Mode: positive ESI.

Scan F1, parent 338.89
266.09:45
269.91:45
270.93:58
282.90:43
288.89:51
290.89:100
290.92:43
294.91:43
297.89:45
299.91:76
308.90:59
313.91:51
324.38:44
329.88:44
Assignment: Likely inorganic or metal-containing ion. Confidence 0.65. It comes off at 11.8 min.

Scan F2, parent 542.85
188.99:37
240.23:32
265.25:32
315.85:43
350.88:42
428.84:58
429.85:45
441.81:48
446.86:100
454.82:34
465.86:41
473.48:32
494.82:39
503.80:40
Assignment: Likely inorganic or metal-containing ion. Confidence 0.65. It comes off at 11.7 min.

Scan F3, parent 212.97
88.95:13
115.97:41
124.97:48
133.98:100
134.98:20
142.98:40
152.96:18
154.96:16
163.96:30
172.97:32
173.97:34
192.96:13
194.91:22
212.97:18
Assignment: Likely inorganic or metal-containing ion. Confidence 0.65. It comes off at 11.5 min.

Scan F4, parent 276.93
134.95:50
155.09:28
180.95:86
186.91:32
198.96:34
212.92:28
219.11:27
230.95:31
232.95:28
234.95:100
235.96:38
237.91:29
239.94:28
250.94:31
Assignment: Likely inorganic or metal-containing ion. Confidence 0.65. It comes off at 11.8 min.

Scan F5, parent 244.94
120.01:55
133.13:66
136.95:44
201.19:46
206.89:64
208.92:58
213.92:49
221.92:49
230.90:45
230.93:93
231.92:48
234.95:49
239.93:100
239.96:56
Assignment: Likely inorganic or metal-containing ion. Confidence 0.65. It comes off at 11.8 min.

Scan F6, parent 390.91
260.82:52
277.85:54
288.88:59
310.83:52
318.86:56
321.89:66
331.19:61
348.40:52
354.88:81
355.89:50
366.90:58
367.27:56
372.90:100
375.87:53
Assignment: Likely inorganic or metal-containing ion. Confidence 0.65. It comes off at 11.7 min.

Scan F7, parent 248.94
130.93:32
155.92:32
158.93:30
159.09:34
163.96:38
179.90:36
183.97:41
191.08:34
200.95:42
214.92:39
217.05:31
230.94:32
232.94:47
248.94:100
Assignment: Likely inorganic or metal-containing ion. Confidence 0.65. It comes off at 11.8 min.

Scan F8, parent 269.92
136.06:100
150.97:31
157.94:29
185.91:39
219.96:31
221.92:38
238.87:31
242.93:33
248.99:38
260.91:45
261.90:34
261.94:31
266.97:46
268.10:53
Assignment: Likely inorganic or metal-containing ion. Confidence 0.65. It comes off at 11.5 min.

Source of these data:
Instrument: maXis
Sample: material: plant feed; dose: 2 mg per 100 uL; run type: medium control
Project: Autism MIA mouse model 20140808
Tags: proteomics
